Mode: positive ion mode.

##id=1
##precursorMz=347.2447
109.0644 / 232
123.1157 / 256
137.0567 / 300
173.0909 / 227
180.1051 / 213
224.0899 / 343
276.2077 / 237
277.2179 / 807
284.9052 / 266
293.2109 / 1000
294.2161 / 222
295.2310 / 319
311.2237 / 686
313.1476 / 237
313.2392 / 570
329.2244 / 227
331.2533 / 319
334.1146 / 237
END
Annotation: Ion formula probably C18H35O6+. This scan alone may not settle the call. Much of the strong signal is not assigned to this ion. RT = 3.7 min

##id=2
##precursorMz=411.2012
120.0829 / 111
158.0745 / 111
160.0910 / 90
177.0574 / 90
211.1169 / 85 (C8H19O6+)
235.0615 / 886 (C12H11O5+)
236.0635 / 190
237.0734 / 106
261.1107 / 88
275.1225 / 139
291.1243 / 1000 (C16H19O5+)
292.1246 / 204
309.1287 / 129
375.1811 / 255 (C21H27O6+ loss of 2 H2O)
376.1808 / 97
393.2695 / 127
409.2140 / 178
409.2729 / 97
END
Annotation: Likely formula C21H30O8 ([M+H]+, ion C21H31O8+). (p = 0.76). RT = 3.7 min

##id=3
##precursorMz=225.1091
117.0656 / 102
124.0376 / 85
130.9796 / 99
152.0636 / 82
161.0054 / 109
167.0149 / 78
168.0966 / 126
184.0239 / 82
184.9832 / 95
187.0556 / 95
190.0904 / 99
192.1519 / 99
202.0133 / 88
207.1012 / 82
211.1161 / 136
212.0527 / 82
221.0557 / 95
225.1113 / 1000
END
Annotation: The ion is C10H18NaO4+. Another ion of the same compound would help confirm this. RT = 3.7 min

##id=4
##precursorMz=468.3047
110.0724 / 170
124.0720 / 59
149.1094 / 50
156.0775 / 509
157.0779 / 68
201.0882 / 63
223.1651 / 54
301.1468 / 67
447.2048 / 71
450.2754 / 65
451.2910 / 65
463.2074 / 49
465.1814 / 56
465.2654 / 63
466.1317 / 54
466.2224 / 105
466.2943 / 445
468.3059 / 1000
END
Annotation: Ion formula probably C24H42N3O6+. This scan alone may not settle the call. RT = 3.7 min

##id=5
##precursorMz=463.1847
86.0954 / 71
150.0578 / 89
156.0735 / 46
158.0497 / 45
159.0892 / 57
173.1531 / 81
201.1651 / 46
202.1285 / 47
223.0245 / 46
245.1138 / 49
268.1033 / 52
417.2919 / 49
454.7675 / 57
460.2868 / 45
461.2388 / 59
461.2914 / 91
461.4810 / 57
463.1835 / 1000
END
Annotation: The ion is C24H28N2NaO6+. Another ion of the same compound would help confirm this. RT = 3.7 min

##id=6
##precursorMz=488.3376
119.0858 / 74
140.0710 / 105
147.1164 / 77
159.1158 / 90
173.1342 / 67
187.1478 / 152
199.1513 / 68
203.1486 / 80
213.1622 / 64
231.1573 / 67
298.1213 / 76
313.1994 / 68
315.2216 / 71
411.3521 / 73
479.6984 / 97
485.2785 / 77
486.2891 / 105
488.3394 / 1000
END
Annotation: The ion is C29H46NO5+. RT = 4.0 min

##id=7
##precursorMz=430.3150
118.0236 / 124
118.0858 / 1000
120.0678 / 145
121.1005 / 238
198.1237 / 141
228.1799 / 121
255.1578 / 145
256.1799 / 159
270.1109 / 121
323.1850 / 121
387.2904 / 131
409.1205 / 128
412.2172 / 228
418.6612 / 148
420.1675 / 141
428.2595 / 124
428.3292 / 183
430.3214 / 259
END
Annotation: By mass alone: 121.1005 C9H13+, 118.0858 C5H12NO2+. No confident formula. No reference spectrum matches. RT = 4.4 min

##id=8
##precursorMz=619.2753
86.0710 / 199 (C3H8N3+)
140.0735 / 227
283.0450 / 167 (C12H11O8+)
287.1395 / 569 (C16H19N2O3+)
288.1646 / 190
289.1606 / 227
375.1930 / 222 (C20H27N2O5+)
434.2078 / 361 (C25H28N3O4+)
537.7442 / 185
565.2236 / 218 (C33H31N3O6+•)
575.2859 / 1000 (C32H39N4O6+ loss of CO2)
577.2910 / 227
599.3397 / 176
601.2781 / 181
607.8086 / 176
609.7186 / 181
617.3507 / 319
619.2703 / 486 (C33H39N4O8+ precursor)
END
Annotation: Likely formula C33H38N4O8 ([M+H]+, ion C33H39N4O8+). Class: Tetrapyrroles and derivatives. This scan alone may not settle the call. (p = 0.91). RT = 4.4 min.
Candidates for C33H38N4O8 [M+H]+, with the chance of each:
  C=CC1=C(C)C(Cc2[nH]c(C3c4[nH]c(CC5NC(=O)C(C)=C5CCO)c(C)c4C(=O)C3C(=O)O)c(CCC(=O)O)c2C)NC1=O (in silico), p=14%
  something else, p=86%

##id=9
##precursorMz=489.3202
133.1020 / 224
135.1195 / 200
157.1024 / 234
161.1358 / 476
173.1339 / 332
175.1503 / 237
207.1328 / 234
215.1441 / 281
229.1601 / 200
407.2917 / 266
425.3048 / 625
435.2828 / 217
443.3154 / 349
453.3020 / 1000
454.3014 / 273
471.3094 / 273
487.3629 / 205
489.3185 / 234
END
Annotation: The ion is C29H45O6+. This scan alone may not settle the call. RT = 4.5 min

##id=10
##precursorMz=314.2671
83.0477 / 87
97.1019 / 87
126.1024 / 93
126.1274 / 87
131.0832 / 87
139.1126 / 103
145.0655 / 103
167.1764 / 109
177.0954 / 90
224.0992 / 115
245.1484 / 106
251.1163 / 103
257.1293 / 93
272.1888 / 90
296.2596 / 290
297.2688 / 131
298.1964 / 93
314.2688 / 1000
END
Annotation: By mass alone: 126.1274 C8H16N+, 97.1019 C7H13+. No confident formula. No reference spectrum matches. RT = 4.7 min

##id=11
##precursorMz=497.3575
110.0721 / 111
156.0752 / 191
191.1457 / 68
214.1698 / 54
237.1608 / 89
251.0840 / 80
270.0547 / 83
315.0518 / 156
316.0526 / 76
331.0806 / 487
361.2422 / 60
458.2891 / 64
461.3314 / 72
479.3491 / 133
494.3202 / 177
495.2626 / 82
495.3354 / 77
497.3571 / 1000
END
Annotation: Mass differences fit H2O to 479.3491. No confident formula. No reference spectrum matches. RT = 4.7 min

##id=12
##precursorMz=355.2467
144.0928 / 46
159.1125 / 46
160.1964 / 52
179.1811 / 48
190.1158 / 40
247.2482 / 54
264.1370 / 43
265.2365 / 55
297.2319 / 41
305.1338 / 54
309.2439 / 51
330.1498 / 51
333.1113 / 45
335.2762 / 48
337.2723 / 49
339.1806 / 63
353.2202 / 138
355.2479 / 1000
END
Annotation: The ion is C18H36NaO5+. Another ion of the same compound would help confirm this. RT = 4.7 min

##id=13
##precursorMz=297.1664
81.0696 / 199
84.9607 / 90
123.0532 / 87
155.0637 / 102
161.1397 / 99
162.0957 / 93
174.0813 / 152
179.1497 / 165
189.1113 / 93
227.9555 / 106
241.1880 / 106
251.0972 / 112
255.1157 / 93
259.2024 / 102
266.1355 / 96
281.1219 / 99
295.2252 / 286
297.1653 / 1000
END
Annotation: By mass alone: 161.1397 C6H17N4O+, 81.0696 C6H9+. No confident formula. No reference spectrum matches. RT = 4.9 min

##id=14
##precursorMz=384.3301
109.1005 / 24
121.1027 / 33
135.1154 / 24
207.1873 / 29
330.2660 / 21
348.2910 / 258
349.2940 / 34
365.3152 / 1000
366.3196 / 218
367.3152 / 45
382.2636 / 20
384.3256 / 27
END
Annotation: Ion formula probably C22H43N2O3+. What was isolated is the M+1 isotope of that ion. (p = 0.54). RT = 5.1 min

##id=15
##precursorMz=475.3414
145.1004 / 123 (C11H13+)
173.1300 / 80
175.1496 / 112
177.1642 / 1000 (C13H21+)
178.1696 / 167
187.1514 / 89
189.1624 / 129
199.1495 / 87
203.1778 / 86
281.1755 / 93 (C16H25O4+)
393.3119 / 83
431.2702 / 66
439.3174 / 172
457.3300 / 545 (C29H45O4+ loss of H2O)
458.3313 / 144
473.2514 / 76
473.3230 / 69
475.3377 / 105 (C29H47O5+ precursor)
END
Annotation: Ion formula probably C29H47O5+. This scan alone may not settle the call. (p = 0.84). RT = 5.2 min

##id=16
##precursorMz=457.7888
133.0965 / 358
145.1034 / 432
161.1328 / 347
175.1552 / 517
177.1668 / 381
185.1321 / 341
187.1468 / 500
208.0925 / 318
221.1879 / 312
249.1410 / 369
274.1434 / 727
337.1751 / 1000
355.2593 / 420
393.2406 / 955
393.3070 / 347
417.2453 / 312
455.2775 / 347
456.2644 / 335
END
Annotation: By mass alone: 161.1328 C12H17+. No confident formula. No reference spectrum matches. RT = 5.2 min

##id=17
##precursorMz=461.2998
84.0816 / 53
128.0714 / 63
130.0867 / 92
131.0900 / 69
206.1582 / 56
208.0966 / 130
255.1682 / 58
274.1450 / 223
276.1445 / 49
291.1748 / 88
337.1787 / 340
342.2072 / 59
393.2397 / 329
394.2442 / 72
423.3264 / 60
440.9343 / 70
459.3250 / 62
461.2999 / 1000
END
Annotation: By mass alone: 130.0867 C6H12NO2+, 128.0714 C6H10NO2+, 84.0816 C5H10N+. No confident formula. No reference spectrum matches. RT = 5.2 min

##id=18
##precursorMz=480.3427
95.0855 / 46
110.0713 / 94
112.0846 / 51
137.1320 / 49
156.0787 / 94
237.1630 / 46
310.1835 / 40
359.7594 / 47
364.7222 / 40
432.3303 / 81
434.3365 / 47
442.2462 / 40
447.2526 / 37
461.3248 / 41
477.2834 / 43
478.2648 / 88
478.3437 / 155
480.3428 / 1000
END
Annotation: Mass differences fit CH2O2 to 434.3365. By mass alone: 137.1320 C10H17+, 110.0713 C5H8N3+, 95.0855 C7H11+. No confident formula. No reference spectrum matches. RT = 5.3 min

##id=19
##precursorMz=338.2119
149.1310 / 70
166.0767 / 93
194.0687 / 95
217.0506 / 58
224.0827 / 58
239.1067 / 1000 (C16H15O2+ loss of C6H13N)
240.0276 / 63
240.1116 / 287
263.2164 / 48
265.1531 / 68
275.1956 / 53
290.1897 / 46 (C21H24N+ loss of CH4O2)
306.2182 / 51
307.1556 / 48
310.9244 / 47
325.1927 / 57
336.2530 / 382
338.2076 / 124
END
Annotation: Ion formula probably C22H28NO2+. (p = 0.86). RT = 5.4 min

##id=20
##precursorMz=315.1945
93.0664 / 74
147.0807 / 1000 (C10H11O+)
151.1147 / 76
153.1291 / 105
155.0607 / 76
177.1655 / 81
187.1165 / 133
197.0041 / 78
199.1088 / 74
218.1348 / 87
238.1649 / 96
246.1455 / 74
269.1893 / 98 (C19H25O+ loss of CH2O2)
279.1414 / 89
292.3002 / 83
295.2244 / 144
313.1781 / 105
315.1976 / 466 (C20H27O3+ precursor)
END
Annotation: The ion is C20H27O3+. This scan alone may not settle the call. (p = 0.96). RT = 5.4 min

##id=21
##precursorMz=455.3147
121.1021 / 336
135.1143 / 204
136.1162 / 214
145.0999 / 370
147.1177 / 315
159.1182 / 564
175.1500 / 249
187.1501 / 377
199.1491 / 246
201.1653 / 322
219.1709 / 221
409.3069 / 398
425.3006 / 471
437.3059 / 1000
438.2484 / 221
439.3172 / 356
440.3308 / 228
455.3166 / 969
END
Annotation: Ion formula probably C29H43O4+. RT = 5.5 min

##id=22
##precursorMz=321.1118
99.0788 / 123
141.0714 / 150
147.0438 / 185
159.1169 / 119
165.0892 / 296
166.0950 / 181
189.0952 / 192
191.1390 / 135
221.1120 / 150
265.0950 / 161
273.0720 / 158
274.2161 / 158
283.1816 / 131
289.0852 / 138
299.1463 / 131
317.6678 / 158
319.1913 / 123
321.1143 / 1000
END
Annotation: Ion formula probably C20H17O4+. The call may need more than this one scan. Much of the strong signal is not assigned to this ion. RT = 5.5 min

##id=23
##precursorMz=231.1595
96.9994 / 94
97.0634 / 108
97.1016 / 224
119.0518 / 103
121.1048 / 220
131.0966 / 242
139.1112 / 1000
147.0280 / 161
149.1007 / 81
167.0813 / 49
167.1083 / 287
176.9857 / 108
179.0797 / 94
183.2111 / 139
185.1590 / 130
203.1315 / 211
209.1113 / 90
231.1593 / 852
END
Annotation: Ion formula probably C12H23O4+. RT = 5.5 min

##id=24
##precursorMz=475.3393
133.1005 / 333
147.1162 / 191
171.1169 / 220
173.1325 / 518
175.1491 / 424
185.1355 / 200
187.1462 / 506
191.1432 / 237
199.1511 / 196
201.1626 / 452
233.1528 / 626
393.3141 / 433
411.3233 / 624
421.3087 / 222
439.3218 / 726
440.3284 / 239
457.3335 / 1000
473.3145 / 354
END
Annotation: Mass differences fit 3 H2O to 421.3087, CH2O2 + H2O to 411.3233. By mass alone: 173.1325 C13H17+, 171.1169 C13H15+. No confident formula. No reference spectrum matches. RT = 5.6 min

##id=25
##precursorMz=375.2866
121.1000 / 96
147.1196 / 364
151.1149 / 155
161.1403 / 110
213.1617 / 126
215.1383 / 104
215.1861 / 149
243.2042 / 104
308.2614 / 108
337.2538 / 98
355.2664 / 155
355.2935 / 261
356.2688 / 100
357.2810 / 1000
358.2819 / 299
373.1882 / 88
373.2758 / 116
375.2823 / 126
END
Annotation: By mass alone: 161.1403 C6H17N4O+. No confident formula. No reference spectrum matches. RT = 5.9 min

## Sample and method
Sample origin: Mus musculus
Instrument: maXis
Preparation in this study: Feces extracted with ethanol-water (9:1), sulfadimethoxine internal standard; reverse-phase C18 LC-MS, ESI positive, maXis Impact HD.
Run details: health: FVB none; strain: FVB; time: 5 months; material: feces; extract: ethanol-water (9:1); antibiotics: none; treatment: normal chow diet; method: reverse phase C18, ESI positive, maXis Impact HD
Data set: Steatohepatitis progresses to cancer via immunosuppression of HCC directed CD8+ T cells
